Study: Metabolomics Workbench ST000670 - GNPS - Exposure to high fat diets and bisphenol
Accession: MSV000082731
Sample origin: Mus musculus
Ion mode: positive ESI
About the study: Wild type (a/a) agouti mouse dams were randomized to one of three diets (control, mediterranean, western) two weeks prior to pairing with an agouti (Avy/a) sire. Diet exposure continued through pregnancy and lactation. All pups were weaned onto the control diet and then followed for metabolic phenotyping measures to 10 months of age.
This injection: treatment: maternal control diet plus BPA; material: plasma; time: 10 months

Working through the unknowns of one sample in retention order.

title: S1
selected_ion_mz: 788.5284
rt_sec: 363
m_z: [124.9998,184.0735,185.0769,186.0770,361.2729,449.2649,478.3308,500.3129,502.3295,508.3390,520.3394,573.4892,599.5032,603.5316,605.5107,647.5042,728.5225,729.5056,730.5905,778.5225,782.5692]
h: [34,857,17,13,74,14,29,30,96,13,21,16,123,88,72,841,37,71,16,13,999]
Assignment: Ion formula C45H75NO8P+; adduct and structure open. Class: Glycerophospholipids. (p = 0.97).
Peak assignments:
  647.5042 C43H67O4+
  599.5032 C39H67O4+
  502.3295 C26H49NO6P+
  361.2729 C23H37O3+
  184.0735 C5H15NO4P+

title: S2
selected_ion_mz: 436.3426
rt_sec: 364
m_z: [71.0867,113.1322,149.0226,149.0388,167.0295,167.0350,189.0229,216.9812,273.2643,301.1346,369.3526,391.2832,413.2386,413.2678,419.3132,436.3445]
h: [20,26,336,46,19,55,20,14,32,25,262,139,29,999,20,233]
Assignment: Ion formula C26H46NO4+; adduct and structure open. A better scan would help confirm this. Much of the strong signal is not assigned to this ion.

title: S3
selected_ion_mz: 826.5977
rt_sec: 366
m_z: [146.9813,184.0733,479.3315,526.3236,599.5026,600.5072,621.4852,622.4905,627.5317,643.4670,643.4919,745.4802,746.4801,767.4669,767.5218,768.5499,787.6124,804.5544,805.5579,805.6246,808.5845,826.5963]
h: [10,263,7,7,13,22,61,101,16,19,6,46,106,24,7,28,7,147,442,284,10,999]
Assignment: Tentative composition C46H85NO9P+.

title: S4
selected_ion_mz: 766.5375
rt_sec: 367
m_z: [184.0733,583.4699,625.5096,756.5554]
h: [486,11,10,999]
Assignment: Tentative composition C41H78NNaO8P+. Much of the strong signal is not assigned to this ion.

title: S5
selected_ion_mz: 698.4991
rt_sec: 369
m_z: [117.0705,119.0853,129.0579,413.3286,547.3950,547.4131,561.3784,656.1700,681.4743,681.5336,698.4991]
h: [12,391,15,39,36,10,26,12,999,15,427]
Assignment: Tentative composition C42H68NO7+. (p = 0.58).
Candidates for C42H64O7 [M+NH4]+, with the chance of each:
  CCCCCCCCCCCCCCCCCC(=O)OCC(O)C1OC(c2ccc(C)c(C)c2)OC2COC(c3ccc(C)c(C)c3)OC21: 0.14
  other: 0.86
Peak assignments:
  698.4991 C42H68NO7+ precursor
  681.4743 C42H65O7+
  119.0853 C9H11+

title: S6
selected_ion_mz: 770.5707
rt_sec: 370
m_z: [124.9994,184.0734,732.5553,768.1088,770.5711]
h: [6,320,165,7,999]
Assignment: Ion C43H81NO8P+, likely [M+H]+ of C43H80NO8P; structure open. Class: Glycerophospholipids. (p = 0.88).
Peak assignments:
  770.5711 C43H81NO8P+ precursor
  732.5553 C40H79NO8P+
  184.0734 C5H15NO4P+

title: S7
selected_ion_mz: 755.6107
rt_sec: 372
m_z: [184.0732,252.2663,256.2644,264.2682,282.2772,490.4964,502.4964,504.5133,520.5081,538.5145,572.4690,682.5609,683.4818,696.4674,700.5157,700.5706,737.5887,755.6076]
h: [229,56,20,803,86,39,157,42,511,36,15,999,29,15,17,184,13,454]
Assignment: Tentative composition C43H84N2O6P+. A better scan would help confirm this. (p = 0.69).
Peak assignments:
  755.6076 C43H84N2O6P+ precursor
  700.5706 C40H79NO6P+
  520.5081 C34H66NO2+
  504.5133 C34H66NO+
  502.4964 C34H64NO+
  282.2772 C18H36NO+
  264.2682 C18H34N+
  252.2663 C17H34N+
  184.0732 C5H15NO4P+

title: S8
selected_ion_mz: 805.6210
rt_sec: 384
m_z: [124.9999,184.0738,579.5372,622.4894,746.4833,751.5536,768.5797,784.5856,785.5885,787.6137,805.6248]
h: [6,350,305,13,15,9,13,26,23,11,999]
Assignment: Ion C47H86N2O6P+, likely [M+H]+ of C47H85N2O6P; structure open. (p = 0.79).
Peak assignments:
  805.6248 C47H86N2O6P+ precursor
  184.0738 C5H15NO4P+

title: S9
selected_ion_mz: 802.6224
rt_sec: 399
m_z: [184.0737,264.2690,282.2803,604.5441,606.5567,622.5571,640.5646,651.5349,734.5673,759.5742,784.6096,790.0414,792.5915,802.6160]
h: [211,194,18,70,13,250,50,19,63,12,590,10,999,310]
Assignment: Ion formula C48H84NO8+; adduct and structure open. Class: Sphingolipids. (p = 0.92).
Peak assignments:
  802.6160 C48H84NO8+ precursor
  784.6096 C48H82NO7+
  734.5673 C47H76NO5+
  640.5646 C42H74NO3+
  622.5571 C42H72NO2+
  604.5441 C42H70NO+
  264.2690 C18H34N+

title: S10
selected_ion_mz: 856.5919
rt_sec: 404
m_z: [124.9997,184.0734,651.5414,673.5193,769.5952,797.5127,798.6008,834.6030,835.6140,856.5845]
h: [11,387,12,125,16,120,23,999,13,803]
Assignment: Tentative composition C48H84NNaO8P+. A better scan would help confirm this.

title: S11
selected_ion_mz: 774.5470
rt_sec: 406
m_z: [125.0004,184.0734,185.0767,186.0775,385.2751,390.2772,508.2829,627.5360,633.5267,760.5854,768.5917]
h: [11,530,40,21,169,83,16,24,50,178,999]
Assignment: Ion formula C45H77NO7P+; adduct and structure open.

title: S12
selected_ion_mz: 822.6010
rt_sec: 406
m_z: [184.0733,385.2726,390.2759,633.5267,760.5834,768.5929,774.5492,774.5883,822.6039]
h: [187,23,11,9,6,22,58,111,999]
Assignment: Tentative composition C47H85NO8P+. Class: Glycerophospholipids. A better scan would help confirm this. (p = 0.78).
Peak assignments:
  822.6039 C47H85NO8P+ precursor
  774.5492 C45H77NO7P+
  768.5929 C44H83NO7P+
  184.0733 C5H15NO4P+

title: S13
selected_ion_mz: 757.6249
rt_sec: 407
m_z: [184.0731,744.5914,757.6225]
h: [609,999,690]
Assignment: Ion formula C43H86N2O6P+; adduct and structure open.

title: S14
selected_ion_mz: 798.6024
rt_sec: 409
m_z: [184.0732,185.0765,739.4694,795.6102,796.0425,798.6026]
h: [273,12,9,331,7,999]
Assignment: Tentative composition C45H85NO8P+.

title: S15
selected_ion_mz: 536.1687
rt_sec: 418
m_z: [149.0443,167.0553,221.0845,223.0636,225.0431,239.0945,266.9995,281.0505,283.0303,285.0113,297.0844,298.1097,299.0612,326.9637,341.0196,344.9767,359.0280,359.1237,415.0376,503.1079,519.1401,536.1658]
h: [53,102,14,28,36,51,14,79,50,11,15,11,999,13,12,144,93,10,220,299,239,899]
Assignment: Likely siloxane background ion. (p = 0.95)
